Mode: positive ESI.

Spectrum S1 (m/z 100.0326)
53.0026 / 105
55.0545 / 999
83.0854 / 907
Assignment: By mass alone: 55.0545 C4H7+. Elutes at 171 s.

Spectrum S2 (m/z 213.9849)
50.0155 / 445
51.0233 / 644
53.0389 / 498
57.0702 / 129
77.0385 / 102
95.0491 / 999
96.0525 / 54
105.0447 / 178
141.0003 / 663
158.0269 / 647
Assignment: Not annotated. Elutes at 172 s.

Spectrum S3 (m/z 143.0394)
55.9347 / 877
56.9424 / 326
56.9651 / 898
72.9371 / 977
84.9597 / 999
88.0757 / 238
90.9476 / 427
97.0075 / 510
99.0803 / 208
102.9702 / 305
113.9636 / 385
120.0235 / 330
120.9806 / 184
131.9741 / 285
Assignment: No confident match or formula. Elutes at 170 s.

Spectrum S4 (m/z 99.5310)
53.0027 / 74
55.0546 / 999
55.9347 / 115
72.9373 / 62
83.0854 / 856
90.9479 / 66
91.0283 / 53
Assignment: No confident match or formula. Elutes at 172 s.

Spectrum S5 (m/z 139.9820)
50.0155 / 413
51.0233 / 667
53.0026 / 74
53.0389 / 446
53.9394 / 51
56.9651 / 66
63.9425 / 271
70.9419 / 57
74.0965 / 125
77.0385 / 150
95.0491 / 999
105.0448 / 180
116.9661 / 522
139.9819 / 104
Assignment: Unassigned. Elutes at 172 s.

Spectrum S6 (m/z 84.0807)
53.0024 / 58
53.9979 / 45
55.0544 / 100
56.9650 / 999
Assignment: Ion formula probably C5H10N+. Some main peaks are unassigned, so the spectrum may be mixed. Elutes at 170 s.

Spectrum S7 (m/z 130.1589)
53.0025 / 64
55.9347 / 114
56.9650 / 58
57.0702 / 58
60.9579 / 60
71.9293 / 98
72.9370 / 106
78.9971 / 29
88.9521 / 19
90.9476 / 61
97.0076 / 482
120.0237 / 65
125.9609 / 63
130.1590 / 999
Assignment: Ion formula probably C8H20N+. This spectrum alone may not be enough to confirm it. Elutes at 173 s.

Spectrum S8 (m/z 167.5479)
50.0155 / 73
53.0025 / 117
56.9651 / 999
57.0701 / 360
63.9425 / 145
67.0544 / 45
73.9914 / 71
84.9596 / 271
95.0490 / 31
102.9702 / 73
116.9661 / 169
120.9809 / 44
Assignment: Likely inorganic or metal-containing ion. Confidence 0.80. Elutes at 173 s.

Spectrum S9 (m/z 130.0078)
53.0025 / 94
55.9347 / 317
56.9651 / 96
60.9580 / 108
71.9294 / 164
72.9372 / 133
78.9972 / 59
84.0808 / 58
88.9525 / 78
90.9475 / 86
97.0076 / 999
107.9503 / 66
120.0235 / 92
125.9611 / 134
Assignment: Likely inorganic or metal-containing ion. Confidence 0.80. Elutes at 171 s.

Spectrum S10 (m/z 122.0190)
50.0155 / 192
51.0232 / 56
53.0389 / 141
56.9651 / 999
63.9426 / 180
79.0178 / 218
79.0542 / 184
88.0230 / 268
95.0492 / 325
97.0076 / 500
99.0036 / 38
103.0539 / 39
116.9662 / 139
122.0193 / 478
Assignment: By mass alone: 51.0232 C4H3+. Elutes at 170 s.

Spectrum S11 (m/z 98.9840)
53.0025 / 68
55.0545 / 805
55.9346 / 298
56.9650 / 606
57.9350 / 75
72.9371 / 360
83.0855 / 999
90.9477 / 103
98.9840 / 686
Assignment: Likely inorganic or metal-containing ion. A better scan would help confirm this. Confidence 0.78. Elutes at 170 s.

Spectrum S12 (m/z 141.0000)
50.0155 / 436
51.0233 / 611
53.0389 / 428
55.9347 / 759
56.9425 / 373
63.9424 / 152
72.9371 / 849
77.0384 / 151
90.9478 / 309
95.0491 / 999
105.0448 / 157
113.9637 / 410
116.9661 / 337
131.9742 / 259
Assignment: Composition C6H5O2S+; not identified further. Some main peaks are unassigned, so the spectrum may be mixed. Elutes at 172 s.

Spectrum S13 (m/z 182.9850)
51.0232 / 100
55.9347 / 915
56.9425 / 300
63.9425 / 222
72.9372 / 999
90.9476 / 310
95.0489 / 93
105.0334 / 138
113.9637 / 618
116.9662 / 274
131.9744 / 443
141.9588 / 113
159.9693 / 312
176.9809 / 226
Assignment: Likely inorganic or metal-containing ion. Confidence 0.80. Elutes at 168 s.

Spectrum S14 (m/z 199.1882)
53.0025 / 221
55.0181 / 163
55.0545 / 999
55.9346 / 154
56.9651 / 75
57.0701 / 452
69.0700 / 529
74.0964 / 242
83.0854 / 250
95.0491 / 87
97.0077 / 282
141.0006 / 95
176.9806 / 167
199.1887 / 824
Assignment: By mass alone: 74.0964 C4H12N+. Elutes at 169 s.

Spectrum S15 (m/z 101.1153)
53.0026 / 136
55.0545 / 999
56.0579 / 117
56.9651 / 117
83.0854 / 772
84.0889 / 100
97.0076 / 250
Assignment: Composition C6H14N+; not identified further. The selected precursor is its M+1 isotope peak. Confidence 0.96. Elutes at 170 s.

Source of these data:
Sample origin: Homo sapiens
Acquired on: Q Exactive
Sample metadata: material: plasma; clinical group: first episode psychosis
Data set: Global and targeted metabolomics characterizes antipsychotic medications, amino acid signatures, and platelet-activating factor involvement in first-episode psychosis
